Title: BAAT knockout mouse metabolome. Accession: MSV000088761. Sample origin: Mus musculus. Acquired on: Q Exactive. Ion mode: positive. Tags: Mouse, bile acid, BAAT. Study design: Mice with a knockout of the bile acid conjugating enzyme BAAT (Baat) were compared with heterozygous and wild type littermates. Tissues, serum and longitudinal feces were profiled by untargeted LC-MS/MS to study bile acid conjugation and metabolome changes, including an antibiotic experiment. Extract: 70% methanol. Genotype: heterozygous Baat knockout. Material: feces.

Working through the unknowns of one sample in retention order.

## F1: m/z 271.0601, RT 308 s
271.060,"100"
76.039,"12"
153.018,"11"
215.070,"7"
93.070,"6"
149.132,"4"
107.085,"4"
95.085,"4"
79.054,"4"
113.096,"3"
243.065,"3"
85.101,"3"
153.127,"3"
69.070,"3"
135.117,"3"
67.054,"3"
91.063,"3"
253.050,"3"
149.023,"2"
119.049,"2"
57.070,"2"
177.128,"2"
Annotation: Ion formula C15H11O5+; adduct and structure open.

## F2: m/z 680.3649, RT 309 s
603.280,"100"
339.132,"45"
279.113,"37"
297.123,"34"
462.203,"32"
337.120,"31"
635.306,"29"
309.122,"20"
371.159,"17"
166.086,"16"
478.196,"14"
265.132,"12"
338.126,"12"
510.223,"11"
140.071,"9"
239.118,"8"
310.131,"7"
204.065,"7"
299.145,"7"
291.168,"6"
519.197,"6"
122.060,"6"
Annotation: Precursor loses C2H7N to 635.306. Low-mass fragments fit 122.060 C7H8NO+.

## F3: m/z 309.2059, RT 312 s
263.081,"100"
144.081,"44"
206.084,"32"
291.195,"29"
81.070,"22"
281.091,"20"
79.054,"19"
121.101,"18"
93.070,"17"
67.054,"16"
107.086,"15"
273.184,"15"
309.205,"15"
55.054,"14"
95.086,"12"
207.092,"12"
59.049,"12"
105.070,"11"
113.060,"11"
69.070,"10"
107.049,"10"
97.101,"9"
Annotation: Ion formula C18H29O4+; adduct and structure open. This scan alone may not settle the call.

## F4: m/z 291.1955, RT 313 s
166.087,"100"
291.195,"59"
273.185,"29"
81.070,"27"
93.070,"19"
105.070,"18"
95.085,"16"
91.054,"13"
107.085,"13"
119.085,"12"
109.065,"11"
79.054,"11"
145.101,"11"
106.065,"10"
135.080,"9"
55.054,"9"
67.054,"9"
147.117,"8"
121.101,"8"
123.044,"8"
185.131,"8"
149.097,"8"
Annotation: Ion formula C18H27O3+; adduct and structure open. (p = 0.97).
Assigned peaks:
- 291.195 = C18H27O3+ precursor
- 273.185 = C18H25O2+ (loss of H2O)
- 149.097 = C10H13O+
- 147.117 = C11H15+
- 145.101 = C11H13+
- 135.080 = C9H11O+
- 123.044 = C7H7O2+
- 121.101 = C9H13+
- 119.085 = C9H11+
- 109.065 = C7H9O+
- 107.085 = C8H11+
- 105.070 = C8H9+
- 95.085 = C7H11+
- 93.070 = C7H9+
- 91.054 = C7H7+
- 81.070 = C6H9+
- 79.054 = C6H7+
- 67.054 = C5H7+
- 55.054 = C4H7+

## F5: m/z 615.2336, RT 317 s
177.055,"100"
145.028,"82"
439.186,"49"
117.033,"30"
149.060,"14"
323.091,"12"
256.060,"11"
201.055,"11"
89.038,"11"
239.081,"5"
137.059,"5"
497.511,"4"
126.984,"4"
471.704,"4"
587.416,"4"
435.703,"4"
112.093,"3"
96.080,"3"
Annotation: Best ion formula, uncertain: C34H35N2O9+. (p = 0.78).
Assigned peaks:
- 439.186 = C24H27N2O6+
- 323.091 = C19H15O5+
- 256.060 = C14H10NO4+
- 239.081 = C14H11N2O2+
- 201.055 = C12H9O3+
- 177.055 = C10H9O3+
- 149.060 = C9H9O2+
- 145.028 = C9H5O2+
- 137.059 = C8H9O2+
- 117.033 = C8H5O+
- 89.038 = C7H5+

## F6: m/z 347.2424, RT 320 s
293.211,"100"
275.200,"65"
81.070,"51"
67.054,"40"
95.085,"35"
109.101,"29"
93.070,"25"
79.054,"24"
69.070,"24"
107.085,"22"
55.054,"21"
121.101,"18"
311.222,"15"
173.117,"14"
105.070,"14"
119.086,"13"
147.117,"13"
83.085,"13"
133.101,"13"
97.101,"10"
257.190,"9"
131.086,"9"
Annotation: Ion C18H35O6+, likely [M+H]+ of C18H34O6; structure open. Likely class: Fatty Acyls. (p = 0.97).
Chance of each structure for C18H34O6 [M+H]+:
- Phloionic acid, O=C(O)CCCCCCCC(O)C(O)CCCCCCCC(=O)O 30%
- not listed 70%
Assigned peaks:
- 311.222 = C18H31O4+ (loss of 2 H2O)
- 293.211 = C18H29O3+ (loss of 3 H2O)
- 275.200 = C18H27O2+ (loss of H8O4)
- 257.190 = C18H25O+ (loss of H10O5)
- 173.117 = C9H17O3+
- 147.117 = C11H15+
- 133.101 = C10H13+
- 131.086 = C10H11+
- 121.101 = C9H13+
- 119.086 = C9H11+
- 109.101 = C8H13+
- 107.085 = C8H11+
- 105.070 = C8H9+
- 97.101 = C7H13+
- 95.085 = C7H11+
- 93.070 = C7H9+
- 83.085 = C6H11+
- 81.070 = C6H9+
- 79.054 = C6H7+
- 69.070 = C5H9+
- 67.054 = C5H7+
- 55.054 = C4H7+

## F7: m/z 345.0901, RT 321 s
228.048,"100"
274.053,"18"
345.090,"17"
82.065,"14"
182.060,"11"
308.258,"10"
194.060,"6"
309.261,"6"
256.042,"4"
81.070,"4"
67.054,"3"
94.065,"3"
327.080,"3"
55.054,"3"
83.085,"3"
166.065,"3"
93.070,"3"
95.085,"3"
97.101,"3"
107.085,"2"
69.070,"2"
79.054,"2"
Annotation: Ion C17H17N2O4S+, likely [M+H]+ of C17H16N2O4S; structure open. (p = 0.81).
Assigned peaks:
- 345.090 = C17H17N2O4S+ precursor
- 274.053 = C14H12NO3S+ (loss of C3H5NO)
- 256.042 = C14H10NO2S+ (loss of C3H7NO2)
- 228.048 = C13H10NOS+
- 194.060 = C13H8NO+
- 182.060 = C12H8NO+
- 82.065 = C5H8N+

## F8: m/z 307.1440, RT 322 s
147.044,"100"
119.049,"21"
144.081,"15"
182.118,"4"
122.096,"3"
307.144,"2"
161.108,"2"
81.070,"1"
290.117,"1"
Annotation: [M+H]+ of C19H18N2O2; best candidate, uncertain: O=C(C=Cc1ccc(O)cc1)NCCc1c[nH]c2ccccc12. (p = 0.56).
Chance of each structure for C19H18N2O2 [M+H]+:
- O=C(C=Cc1ccc(O)cc1)NCCc1c[nH]c2ccccc12 56%
- O=C(C=Cc1ccc(O)cc1)NCCc1cc2ccccc2[nH]1 3%
- not listed 41%
Assigned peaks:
- 307.144 = C19H19N2O2+ precursor
- 147.044 = C9H7O2+
- 144.081 = C10H10N+
- 119.049 = C8H7O+

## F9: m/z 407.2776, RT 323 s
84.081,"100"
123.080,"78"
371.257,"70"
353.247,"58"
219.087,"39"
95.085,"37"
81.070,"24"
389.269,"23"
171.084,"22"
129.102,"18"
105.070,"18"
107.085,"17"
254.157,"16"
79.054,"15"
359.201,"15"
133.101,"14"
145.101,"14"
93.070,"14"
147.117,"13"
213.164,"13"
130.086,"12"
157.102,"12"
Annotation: Precursor loses 2 H2O to 371.257. Low-mass fragments fit 157.102 C12H13+, 147.117 C11H15+, 145.101 C11H13+, 133.101 C10H13+, 130.086 C6H12NO2+, 129.102 C6H13N2O+, 123.080 C8H11O+, 107.085 C8H11+, 105.070 C8H9+, 95.085 C7H11+, 93.070 C7H9+, 84.081 C5H10N+, 81.070 C6H9+, 79.054 C6H7+.

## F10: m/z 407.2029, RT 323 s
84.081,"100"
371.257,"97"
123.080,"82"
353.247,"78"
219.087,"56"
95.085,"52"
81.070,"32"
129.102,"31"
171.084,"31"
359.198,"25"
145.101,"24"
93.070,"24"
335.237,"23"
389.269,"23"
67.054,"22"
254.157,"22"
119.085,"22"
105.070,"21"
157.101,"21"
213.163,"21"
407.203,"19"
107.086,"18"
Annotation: Ion C18H35N2O4S2+, likely [M+H]+ of C18H34N2O4S2; structure open. Likely class: Carboxylic acids and derivatives. (p = 0.77).
Assigned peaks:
- 407.203 = C18H35N2O4S2+ precursor
- 359.198 = C17H31N2O4S+ (loss of CH4S)
- 335.237 = C16H35N2O3S+ (loss of C2OS)
- 254.157 = C14H24NOS+
- 219.087 = C10H19OS2+
- 213.163 = C16H21+
- 171.084 = C9H15OS+
- 157.101 = C12H13+
- 145.101 = C11H13+
- 129.102 = C6H13N2O+
- 123.080 = C8H11O+
- 119.085 = C9H11+
- 107.086 = C8H11+
- 105.070 = C8H9+
- 95.085 = C7H11+
- 93.070 = C7H9+
- 84.081 = C5H10N+
- 81.070 = C6H9+
- 67.054 = C5H7+

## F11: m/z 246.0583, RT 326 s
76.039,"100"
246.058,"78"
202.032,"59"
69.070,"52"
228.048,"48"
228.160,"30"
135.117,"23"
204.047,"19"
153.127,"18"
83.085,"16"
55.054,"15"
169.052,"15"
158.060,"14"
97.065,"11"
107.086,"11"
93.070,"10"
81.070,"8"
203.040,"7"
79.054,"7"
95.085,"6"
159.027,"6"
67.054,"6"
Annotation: Ion C13H12NO2S+, likely [M+H]+ of C13H11NO2S; structure open. This scan alone may not settle the call. (p = 0.79).
Assigned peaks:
- 246.058 = C13H12NO2S+ precursor
- 228.048 = C13H10NOS+ (loss of H2O)
- 204.047 = C11H10NOS+ (loss of C2H2O)
- 202.032 = C11H8NOS+ (loss of C2H4O)
- 169.052 = C11H7NO+•
- 159.027 = C10H7S+ (loss of C3H5NO2)
- 158.060 = C10H8NO+ (loss of C3H4OS)
- 93.070 = C7H9+
- 79.054 = C6H7+
- 76.039 = C2H6NO2+
- 67.054 = C5H7+
- 55.054 = C4H7+

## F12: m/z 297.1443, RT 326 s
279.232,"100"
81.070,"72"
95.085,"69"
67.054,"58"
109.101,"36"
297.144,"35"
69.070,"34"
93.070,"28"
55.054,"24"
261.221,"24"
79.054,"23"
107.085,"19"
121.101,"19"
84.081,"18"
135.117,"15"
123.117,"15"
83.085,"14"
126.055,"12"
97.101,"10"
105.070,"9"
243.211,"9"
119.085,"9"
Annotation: Ion C14H21N2O5+, likely [M+H]+ of C14H20N2O5; structure open. Likely class: Carboxylic acids and derivatives. This scan alone may not settle the call. (p = 0.89).
Chance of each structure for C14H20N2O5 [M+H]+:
- CC(=O)NC(CCCCn1cc(O)c(=O)cc1C)C(=O)O (in silico) 9%
- CC(=O)NC(CCCCn1ccc(=O)c(O)c1C)C(=O)O (in silico) 6%
- not listed 85%
Assigned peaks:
- 297.144 = C14H21N2O5+ precursor
- 135.117 = C10H15+
- 126.055 = C6H8NO2+
- 123.117 = C9H15+
- 121.101 = C9H13+
- 119.085 = C9H11+
- 109.101 = C8H13+
- 107.085 = C8H11+
- 105.070 = C8H9+
- 97.101 = C7H13+
- 95.085 = C7H11+
- 93.070 = C7H9+
- 84.081 = C5H10N+
- 83.085 = C6H11+
- 81.070 = C6H9+
- 79.054 = C6H7+
- 69.070 = C5H9+
- 67.054 = C5H7+
- 55.054 = C4H7+

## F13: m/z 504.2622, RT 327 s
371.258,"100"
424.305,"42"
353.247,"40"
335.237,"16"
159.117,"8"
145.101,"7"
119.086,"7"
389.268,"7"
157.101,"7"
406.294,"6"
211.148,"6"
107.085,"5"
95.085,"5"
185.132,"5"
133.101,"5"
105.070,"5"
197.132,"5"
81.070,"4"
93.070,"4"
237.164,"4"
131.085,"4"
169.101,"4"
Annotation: Ion formula C24H42NO8S+; adduct and structure open. Much of the strong signal is not assigned to this ion.

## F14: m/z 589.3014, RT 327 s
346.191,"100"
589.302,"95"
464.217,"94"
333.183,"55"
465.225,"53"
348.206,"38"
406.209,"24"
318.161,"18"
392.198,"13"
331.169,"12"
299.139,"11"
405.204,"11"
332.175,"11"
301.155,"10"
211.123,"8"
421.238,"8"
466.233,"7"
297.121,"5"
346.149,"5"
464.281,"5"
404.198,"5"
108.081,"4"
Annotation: Ion C33H41N4O6+, likely [M+H]+ of C33H40N4O6; structure open. Likely class: Tetrapyrroles and derivatives. (p = 0.85).
Chance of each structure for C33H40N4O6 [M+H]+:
- CC=C1C(=CC2=NC(=Cc3[nH]c(CC4NC(=O)C(CC)=C4C)c(C)c3CCC(=O)O)C(CCC(=O)O)=C2C)NC(=O)C1C (in silico) 10%
- not listed 90%
Assigned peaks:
- 589.302 = C33H41N4O6+ precursor
- 466.233 = C26H32N3O5+
- 465.225 = C26H31N3O5+•
- 464.281 = C29H38NO4+
- 464.217 = C26H30N3O5+
- 406.209 = C21H30N2O6+•
- 405.204 = C24H27N3O3+•
- 348.206 = C22H26N3O+
- 346.191 = C22H24N3O+
- 333.183 = C21H23N3O+•
- 332.175 = C21H22N3O+
- 331.169 = C23H23O2+
- 318.161 = C22H22O2+•
- 301.155 = C17H21N2O3+
- 299.139 = C17H19N2O3+
- 211.123 = C14H15N2+
- 108.081 = C7H10N+

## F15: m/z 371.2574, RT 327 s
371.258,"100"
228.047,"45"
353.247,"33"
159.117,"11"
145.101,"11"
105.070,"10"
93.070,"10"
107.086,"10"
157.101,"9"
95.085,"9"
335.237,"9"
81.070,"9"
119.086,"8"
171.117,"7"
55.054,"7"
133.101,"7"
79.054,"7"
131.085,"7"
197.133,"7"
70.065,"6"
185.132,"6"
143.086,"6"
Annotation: Precursor loses H2O to 353.247, 2 H2O to 335.237. Low-mass fragments fit 171.117 C13H15+, 159.117 C12H15+, 157.101 C12H13+, 145.101 C11H13+, 143.086 C11H11+, 133.101 C10H13+, 131.085 C10H11+, 119.086 C9H11+, 107.086 C8H11+, 105.070 C8H9+, 95.085 C7H11+, 93.070 C7H9+, 81.070 C6H9+, 79.054 C6H7+, 70.065 C4H8N+, 55.054 C4H7+.
